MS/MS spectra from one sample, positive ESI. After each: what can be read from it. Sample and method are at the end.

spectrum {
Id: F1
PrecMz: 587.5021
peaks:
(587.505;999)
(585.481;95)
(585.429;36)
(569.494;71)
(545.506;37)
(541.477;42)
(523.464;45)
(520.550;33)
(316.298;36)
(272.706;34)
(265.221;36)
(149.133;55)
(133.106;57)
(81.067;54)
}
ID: Ion formula probably C38H67O4+. A better scan would help confirm this. Elutes at 13.7 min.

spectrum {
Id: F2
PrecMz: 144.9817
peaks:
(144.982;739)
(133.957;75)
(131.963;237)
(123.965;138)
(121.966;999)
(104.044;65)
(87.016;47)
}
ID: Reads as inorganic or metal-containing ion. (p = 0.80). Elutes at 13.7 min.

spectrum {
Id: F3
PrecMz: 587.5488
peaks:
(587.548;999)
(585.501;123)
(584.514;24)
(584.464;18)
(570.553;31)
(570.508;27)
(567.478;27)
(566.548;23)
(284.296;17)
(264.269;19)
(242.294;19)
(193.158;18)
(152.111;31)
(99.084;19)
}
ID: Ion formula probably C36H72N2NaO2+. Another ion of the same compound would help confirm this. Elutes at 13.5 min.

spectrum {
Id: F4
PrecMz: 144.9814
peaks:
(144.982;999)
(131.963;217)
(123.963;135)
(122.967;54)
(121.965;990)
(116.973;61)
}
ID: Reads as inorganic or metal-containing ion. (p = 0.80). Elutes at 13.7 min.

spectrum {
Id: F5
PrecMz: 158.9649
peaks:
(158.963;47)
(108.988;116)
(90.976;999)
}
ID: Reads as salt cluster ion (C2H2O4Na3+). A better scan would help confirm this. (p = 0.83). Elutes at 14.2 min.

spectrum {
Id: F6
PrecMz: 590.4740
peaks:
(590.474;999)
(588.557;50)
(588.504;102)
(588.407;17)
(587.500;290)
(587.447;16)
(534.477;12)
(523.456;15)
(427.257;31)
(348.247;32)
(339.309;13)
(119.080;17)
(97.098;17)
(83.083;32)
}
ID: Ion formula probably C34H65NNaO5+. A better scan would help confirm this. Elutes at 13.7 min.

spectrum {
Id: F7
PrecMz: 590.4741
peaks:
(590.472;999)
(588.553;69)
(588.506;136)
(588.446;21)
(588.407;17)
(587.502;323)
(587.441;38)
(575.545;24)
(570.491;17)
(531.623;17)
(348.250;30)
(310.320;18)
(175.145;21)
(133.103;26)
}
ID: Ion formula probably C34H65NNaO5+. A better scan would help confirm this. Elutes at 13.8 min.

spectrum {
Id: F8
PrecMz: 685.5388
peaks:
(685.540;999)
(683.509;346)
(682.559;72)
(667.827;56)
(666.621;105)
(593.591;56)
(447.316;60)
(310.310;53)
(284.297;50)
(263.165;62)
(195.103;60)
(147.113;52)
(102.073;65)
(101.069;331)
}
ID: Low-mass fragments fit 147.113 C6H15N2O2+. Formula: undetermined. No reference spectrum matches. Elutes at 13.8 min.

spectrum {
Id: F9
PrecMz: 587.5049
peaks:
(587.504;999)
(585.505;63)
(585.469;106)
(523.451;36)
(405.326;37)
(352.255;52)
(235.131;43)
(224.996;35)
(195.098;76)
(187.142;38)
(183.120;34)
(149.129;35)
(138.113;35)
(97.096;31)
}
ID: Ion formula probably C38H67O4+. Elutes at 13.7 min.

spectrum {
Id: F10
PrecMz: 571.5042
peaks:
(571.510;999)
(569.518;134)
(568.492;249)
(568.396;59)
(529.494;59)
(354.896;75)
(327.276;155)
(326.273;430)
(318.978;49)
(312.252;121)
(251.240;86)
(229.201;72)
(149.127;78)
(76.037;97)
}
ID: Precursor loses C2H2O to 529.494. Formula: undetermined. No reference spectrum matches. Elutes at 13.8 min.

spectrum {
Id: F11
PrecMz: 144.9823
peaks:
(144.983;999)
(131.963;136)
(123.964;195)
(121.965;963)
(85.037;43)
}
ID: Reads as inorganic or metal-containing ion. (p = 0.80). Elutes at 14.3 min.

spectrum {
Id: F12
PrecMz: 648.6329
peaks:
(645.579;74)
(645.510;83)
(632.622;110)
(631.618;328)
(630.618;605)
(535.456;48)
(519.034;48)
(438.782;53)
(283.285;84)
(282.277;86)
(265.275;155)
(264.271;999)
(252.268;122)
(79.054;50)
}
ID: Ion formula C42H82NO3+; adduct and structure open. A better scan would help confirm this. Much of the strong signal is not assigned to this ion. Elutes at 14.4 min.

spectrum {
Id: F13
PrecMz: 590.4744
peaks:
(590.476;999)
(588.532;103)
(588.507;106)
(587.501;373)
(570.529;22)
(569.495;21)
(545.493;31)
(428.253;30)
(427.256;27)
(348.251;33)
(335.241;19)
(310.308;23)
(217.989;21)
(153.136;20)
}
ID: Ion formula probably C34H65NNaO5+. A better scan would help confirm this. Elutes at 13.8 min.

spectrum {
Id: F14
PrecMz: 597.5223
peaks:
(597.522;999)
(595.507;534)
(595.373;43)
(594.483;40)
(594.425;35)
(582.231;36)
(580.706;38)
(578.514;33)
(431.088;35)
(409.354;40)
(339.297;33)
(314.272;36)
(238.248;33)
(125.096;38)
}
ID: Formula candidates: C35H69N2O5+ 0.11. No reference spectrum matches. Elutes at 13.7 min.

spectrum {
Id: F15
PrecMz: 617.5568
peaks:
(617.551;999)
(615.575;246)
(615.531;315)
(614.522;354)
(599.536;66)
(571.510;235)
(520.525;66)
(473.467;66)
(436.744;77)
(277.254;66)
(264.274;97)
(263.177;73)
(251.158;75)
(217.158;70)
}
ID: Formula: undetermined. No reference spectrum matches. Elutes at 14.3 min.

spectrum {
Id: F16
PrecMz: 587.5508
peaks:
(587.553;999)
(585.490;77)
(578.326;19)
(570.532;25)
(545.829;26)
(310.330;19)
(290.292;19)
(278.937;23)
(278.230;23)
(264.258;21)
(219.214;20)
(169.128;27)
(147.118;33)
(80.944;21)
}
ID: Ion formula probably C36H72N2NaO2+. Another ion of the same compound would help confirm this. Elutes at 13.6 min.

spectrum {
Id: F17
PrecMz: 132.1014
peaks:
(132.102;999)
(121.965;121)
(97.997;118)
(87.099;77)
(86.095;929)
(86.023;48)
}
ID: Ion formula probably C6H14NO2+. A better scan would help confirm this. Elutes at 13.7 min.

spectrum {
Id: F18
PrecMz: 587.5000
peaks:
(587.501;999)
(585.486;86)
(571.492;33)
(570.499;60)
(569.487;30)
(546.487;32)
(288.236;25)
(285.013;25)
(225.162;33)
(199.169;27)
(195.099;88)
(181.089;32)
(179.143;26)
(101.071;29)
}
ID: Precursor loses H2O to 569.487. Low-mass fragments fit 101.071 C4H9N2O+. Formula: undetermined. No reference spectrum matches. Elutes at 13.6 min.

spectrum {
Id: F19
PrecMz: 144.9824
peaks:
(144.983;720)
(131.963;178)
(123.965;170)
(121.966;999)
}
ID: Reads as inorganic or metal-containing ion. (p = 0.80). Elutes at 14.3 min.

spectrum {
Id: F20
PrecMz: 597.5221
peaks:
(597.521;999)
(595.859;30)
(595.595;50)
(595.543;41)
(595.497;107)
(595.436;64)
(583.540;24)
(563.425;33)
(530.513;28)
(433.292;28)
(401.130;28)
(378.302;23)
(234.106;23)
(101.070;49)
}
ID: Low-mass fragments fit 101.070 C4H9N2O+. Formula: undetermined. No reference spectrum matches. Elutes at 13.9 min.

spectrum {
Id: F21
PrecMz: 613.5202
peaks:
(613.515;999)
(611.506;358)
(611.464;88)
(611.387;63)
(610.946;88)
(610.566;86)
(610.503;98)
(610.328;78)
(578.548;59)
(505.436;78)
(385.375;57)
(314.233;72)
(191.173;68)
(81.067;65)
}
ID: Ion formula probably C40H69O4+. Elutes at 14.2 min.

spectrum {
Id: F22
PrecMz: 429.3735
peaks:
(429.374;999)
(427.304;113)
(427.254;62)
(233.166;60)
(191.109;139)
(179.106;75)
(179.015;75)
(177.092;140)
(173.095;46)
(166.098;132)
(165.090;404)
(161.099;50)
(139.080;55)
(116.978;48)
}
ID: Ion formula C29H49O2+; adduct and structure open. Elutes at 13.6 min.

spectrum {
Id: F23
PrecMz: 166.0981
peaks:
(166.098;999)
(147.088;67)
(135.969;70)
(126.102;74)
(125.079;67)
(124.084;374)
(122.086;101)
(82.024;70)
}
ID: Ion formula probably C8H12N3O+. A better scan would help confirm this. Elutes at 13.7 min.

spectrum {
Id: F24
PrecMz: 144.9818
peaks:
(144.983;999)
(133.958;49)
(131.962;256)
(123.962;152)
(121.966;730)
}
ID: Reads as inorganic or metal-containing ion. (p = 0.80). Elutes at 13.7 min.

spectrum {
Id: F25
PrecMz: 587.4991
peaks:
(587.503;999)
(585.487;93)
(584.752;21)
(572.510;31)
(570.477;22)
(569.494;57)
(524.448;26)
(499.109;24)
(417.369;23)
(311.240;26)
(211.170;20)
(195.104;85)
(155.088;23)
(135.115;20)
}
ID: Formula: undetermined. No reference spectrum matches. Elutes at 13.6 min.

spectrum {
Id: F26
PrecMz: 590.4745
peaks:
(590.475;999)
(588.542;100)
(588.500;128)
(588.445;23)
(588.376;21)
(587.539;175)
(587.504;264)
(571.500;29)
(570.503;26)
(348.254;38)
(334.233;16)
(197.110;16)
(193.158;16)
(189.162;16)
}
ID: Ion formula probably C34H65NNaO5+. Another ion of the same compound would help confirm this. Elutes at 13.7 min.

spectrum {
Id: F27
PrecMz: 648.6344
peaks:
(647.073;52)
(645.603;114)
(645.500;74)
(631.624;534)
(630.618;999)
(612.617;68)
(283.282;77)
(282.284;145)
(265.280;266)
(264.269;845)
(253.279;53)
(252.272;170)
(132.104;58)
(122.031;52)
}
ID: C42H82NO3+; most likely C42H81NO3 as [M+H]+. No structure assigned. Likely class: Sphingolipids. A better scan would help confirm this. (p = 0.88). Elutes at 14.4 min.
Fragment ions: 264.269 C18H34N+ | 630.618 C42H80NO2+ (loss of H2O)

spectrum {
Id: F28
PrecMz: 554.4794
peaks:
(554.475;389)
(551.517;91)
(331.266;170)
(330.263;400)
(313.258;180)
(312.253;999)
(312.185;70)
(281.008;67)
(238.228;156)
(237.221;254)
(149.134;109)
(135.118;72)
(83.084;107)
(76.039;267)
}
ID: C33H64NO5+; most likely C33H63NO5 as [M+H]+. No structure assigned. (p = 0.83). Elutes at 13.5 min.
Fragment ions: 76.039 C2H6NO2+ | 237.221 C16H29O+ | 312.253 C18H34NO3+ | 330.263 C18H36NO4+ | 554.475 precursor
Possible structures for C33H63NO5 [M+H]+ (probability): Topostin B-553, CCCCCCCCCCCCCC(CC(=O)NCC(=O)O)OC(=O)CCCCCCCCCCCC(C)C: 21% | 2-(9-tetradecanoyloxyheptadecanoylamino)acetic acid, CCCCCCCCCCCCCC(=O)OC(CCCCCCCC)CCCCCCCC(=O)NCC(=O)O: 6% | 2-(9-undecanoyloxyicosanoylamino)acetic acid, CCCCCCCCCCCC(CCCCCCCC(=O)NCC(=O)O)OC(=O)CCCCCCCCCC: 6% | 2-(9-decanoyloxyhenicosanoylamino)acetic acid, CCCCCCCCCCCCC(CCCCCCCC(=O)NCC(=O)O)OC(=O)CCCCCCCCC: 4% | 2-(7-icosanoyloxyundecanoylamino)acetic acid, CCCCCCCCCCCCCCCCCCCC(=O)OC(CCCC)CCCCCC(=O)NCC(=O)O: 4% | other: 59%

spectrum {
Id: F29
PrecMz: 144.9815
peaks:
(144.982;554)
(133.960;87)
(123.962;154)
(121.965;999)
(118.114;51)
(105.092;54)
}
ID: Reads as inorganic or metal-containing ion. (p = 0.80). Elutes at 13.7 min.

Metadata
Sample origin: Mus musculus
Instrument: maXis
Study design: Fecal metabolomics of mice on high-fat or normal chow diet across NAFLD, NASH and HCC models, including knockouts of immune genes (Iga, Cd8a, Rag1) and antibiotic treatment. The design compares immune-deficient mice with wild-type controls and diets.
This injection: genotype: Iga knockout; extract: ethanol-water (9:1); strain: C57Bl/6; material: feces; treatment: high-fat diet; health: obese no IgA; time: 6 months; method: reverse phase C18, ESI positive, maXis Impact HD; antibiotics: none
Project: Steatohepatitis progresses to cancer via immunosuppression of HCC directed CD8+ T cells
